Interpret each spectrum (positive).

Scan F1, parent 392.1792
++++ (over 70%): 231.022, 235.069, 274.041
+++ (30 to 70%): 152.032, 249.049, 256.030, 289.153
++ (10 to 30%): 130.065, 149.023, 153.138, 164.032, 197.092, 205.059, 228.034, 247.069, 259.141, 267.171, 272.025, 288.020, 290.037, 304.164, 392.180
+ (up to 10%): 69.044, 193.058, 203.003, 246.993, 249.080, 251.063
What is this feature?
Low-mass fragments fit 153.138 C9H17N2+, 130.065 C9H8N+, 69.044 C3H5N2+. No confident formula. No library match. Retention time: 4.5 min.

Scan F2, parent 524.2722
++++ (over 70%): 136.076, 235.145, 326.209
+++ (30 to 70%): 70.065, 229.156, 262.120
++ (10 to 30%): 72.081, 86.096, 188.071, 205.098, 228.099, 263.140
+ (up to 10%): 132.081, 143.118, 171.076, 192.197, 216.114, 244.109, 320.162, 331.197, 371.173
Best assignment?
Low-mass fragments fit 171.076 C7H11N2O3+, 143.118 C7H15N2O+, 136.076 C8H10NO+, 132.081 C9H10N+, 86.096 C5H12N+, 72.081 C4H10N+, 70.065 C4H8N+. No confident formula. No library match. Retention time: 4.3 min.

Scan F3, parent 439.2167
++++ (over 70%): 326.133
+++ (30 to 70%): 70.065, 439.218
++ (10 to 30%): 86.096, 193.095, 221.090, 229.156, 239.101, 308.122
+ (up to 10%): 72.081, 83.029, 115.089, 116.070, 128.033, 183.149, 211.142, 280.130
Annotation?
Low-mass fragments fit 86.096 C5H12N+, 72.081 C4H10N+, 70.065 C4H8N+. No confident formula. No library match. Retention time: 4.3 min.

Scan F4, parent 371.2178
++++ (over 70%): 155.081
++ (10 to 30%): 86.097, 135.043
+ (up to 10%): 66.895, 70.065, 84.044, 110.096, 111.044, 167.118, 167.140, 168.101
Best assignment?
Candidate ion formulas, none certain: C18H31N2O6+ (88% of fragment height). Top candidate: [M+H]+ of C18H30N2O6. Under C18H31N2O6+: fragment formulas: 168.101 C9H14NO2+, 167.118 C9H15N2O+, 155.081 C7H11N2O2+, 135.043 C8H7O2+, 111.044 C6H7O2+, 110.096 C7H12N+, 86.097 C5H12N+, 84.044 C4H6NO+, 70.065 C4H8N+. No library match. Retention time: 4.2 min.

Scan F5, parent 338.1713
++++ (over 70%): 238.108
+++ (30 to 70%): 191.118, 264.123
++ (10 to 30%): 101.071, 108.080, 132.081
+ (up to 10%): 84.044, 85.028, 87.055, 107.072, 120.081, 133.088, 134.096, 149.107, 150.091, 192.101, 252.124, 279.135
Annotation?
Best ion formula, uncertain: C16H24N3O5+. Retention time: 4.3 min.
Chance of each structure for C16H23N3O5 [M+H]+: 7% Thr-Ala-Phe, CC(NC(=O)C(N)C(C)O)C(=O)NC(Cc1ccccc1)C(=O)O | 4% Ala-Phe-Thr, CC(N)C(=O)NC(Cc1ccccc1)C(=O)NC(C(=O)O)C(C)O | 89% none of these
Fragment ions: 279.135: C14H19N2O4+ (loss of C2H5NO) | 264.123: C14H18NO4+ (loss of C2H6N2O) | 252.124: C13H18NO4+ (loss of C3H6N2O) | 238.108: C12H16NO4+ | 191.118: C11H15N2O+ | 149.107: C9H13N2+ | 134.096: C9H12N+ | 132.081: C9H10N+ | 108.080: C7H10N+ | 101.071: C4H9N2O+ | 87.055: C3H7N2O+ | 85.028: C4H5O2+

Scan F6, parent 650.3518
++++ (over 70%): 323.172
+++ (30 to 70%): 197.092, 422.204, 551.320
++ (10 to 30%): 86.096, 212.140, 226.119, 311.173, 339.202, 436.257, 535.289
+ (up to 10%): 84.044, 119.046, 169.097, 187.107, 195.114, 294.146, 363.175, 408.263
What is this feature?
Low-mass fragments fit 169.097 C8H13N2O2+, 86.096 C5H12N+, 84.044 C4H6NO+. No confident formula. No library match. Retention time: 4.4 min.

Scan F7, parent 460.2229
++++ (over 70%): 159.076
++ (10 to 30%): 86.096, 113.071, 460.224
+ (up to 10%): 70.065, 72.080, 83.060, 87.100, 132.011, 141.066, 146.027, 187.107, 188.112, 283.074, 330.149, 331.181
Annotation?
Low-mass fragments fit 159.076 C6H11N2O3+, 141.066 C6H9N2O2+, 113.071 C5H9N2O+, 86.096 C5H12N+, 70.065 C4H8N+. Candidate ion formulas, none certain: C19H34N5O6S+ (93% of fragment height). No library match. Retention time: 4.4 min.

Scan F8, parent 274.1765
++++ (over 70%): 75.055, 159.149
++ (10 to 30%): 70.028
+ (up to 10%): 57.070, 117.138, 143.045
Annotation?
Candidate ion formulas, none certain: C12H24N3O4+ (82% of fragment height). Top candidate: [M+H]+ of C12H23N3O4. Under C12H24N3O4+: peaks explained: 159.149 C8H19N2O+, 117.138 C6H17N2+, 75.055 C2H7N2O+, 70.028 C3H4NO+. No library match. Retention time: 4.2 min.

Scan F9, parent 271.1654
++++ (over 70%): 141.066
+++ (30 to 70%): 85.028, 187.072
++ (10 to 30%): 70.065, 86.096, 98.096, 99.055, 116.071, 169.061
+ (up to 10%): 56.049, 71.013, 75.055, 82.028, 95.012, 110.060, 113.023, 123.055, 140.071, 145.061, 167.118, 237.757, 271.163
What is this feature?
Best ion formula, uncertain: C13H23N2O4+. Retention time: 4.4 min.
Fragment ions: 271.163: C13H23N2O4+ (precursor) | 187.072: C7H11N2O4+ (loss of C6H12) | 169.061: C7H9N2O3+ | 167.118: C9H15N2O+ | 145.061: C5H9N2O3+ | 141.066: C6H9N2O2+ | 140.071: C7H10NO2+ | 123.055: C6H7N2O+ | 116.071: C5H10NO2+ | 113.023: C5H5O3+ | 110.060: C6H8NO+ | 99.055: C4H7N2O+ | 98.096: C6H12N+ | 95.012: C5H3O2+ | 86.096: C5H12N+ | 85.028: C4H5O2+ | 82.028: C4H4NO+ | 75.055: C2H7N2O+ | 71.013: C3H3O2+ | 70.065: C4H8N+ | 56.049: C3H6N+

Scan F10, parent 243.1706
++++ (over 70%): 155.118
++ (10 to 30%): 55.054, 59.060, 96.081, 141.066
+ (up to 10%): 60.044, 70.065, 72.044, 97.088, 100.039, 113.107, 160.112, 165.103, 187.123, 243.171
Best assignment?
Likely formula C12H22N2O3 ([M+H]+, ion C12H23N2O3+). Retention time: 4.3 min.
Fragment ions: 243.171: C12H23N2O3+ (precursor) | 160.112: C11H14N+ (loss of CH9NO3) | 155.118: C8H15N2O+ (loss of C4H8O2) | 141.066: C6H9N2O2+ | 113.107: C6H13N2+ | 100.039: C4H6NO2+ | 96.081: C6H10N+ | 60.044: C2H6NO+ | 59.060: C2H7N2+ | 55.054: C4H7+

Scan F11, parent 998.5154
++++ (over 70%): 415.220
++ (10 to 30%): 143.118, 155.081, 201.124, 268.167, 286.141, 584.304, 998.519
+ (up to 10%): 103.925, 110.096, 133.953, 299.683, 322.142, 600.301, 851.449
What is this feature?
Likely formula C24H34N4O7 ([2M+NH4]+, ion C48H72N9O14+). Another ion of the same compound would help confirm this. Retention time: 4.2 min.
Fragment ions: 998.519: C48H72N9O14+ (precursor) | 851.449: C39H63N8O13+ | 415.220: C19H27N8O3+ | 286.141: C13H16N7O+ | 201.124: C9H17N2O3+ | 155.081: C7H11N2O2+ | 143.118: C7H15N2O+ | 110.096: C7H12N+

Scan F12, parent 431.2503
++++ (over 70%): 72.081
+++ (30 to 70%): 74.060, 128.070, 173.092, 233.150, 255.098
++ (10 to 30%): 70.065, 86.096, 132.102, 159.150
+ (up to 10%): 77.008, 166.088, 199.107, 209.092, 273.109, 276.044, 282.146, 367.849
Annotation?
Low-mass fragments fit 173.092 C7H13N2O3+, 132.102 C6H14NO2+, 128.070 C6H10NO2+, 86.096 C5H12N+, 74.060 C3H8NO+, 72.081 C4H10N+, 70.065 C4H8N+. Candidate ion formulas, none certain: C19H35N4O7+ (84% of fragment height). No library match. Retention time: 4.5 min.

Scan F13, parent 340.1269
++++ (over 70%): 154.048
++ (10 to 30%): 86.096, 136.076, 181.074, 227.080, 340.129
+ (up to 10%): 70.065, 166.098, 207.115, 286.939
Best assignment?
Best ion formula, uncertain: C16H19N3NaO4+. Retention time: 4.4 min.
Chance of each structure for C16H19N3O4 [M+Na]+: 30% Hydroxyprolyl-Tryptophan, O=C(O)C(Cc1c[nH]c2ccccc12)NC(=O)C1CC(O)CN1 | 12% CC(=O)NC(C)C(=O)NC(Cc1c[nH]c2ccccc12)C(=O)O | 58% none of these
Fragment ions: 340.129: C16H19N3NaO4+ (precursor) | 181.074: C10H10N2Na+ | 166.098: C8H12N3O+ | 154.048: C5H9NNaO3+ | 136.076: C8H10NO+ | 86.096: C5H12N+ | 70.065: C4H8N+

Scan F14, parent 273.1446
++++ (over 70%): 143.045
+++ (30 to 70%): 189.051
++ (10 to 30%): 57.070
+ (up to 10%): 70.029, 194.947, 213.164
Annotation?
Best ion formula, uncertain: C12H21N2O5+. Retention time: 4.2 min.
Fragment ions: 189.051: C6H9N2O5+ (loss of C6H12) | 143.045: C5H7N2O3+ | 70.029: C3H4NO+ | 57.070: C4H9+

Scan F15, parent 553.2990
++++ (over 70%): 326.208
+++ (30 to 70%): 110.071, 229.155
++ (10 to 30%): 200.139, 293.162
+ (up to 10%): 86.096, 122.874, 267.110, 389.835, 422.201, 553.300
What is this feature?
Low-mass fragments fit 110.071 C5H8N3+, 86.096 C5H12N+. No confident formula. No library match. Retention time: 4.4 min.

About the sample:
Organism or sample type: Amycolatopsis japonicum
Instrument: Orbitrap ID-X
Preparation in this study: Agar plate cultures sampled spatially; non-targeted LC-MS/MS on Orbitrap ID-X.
Setting: agar plate
Project: Spatial Metabolomics of Amycolatopsis japonicum and different soil strain interactions
Tags: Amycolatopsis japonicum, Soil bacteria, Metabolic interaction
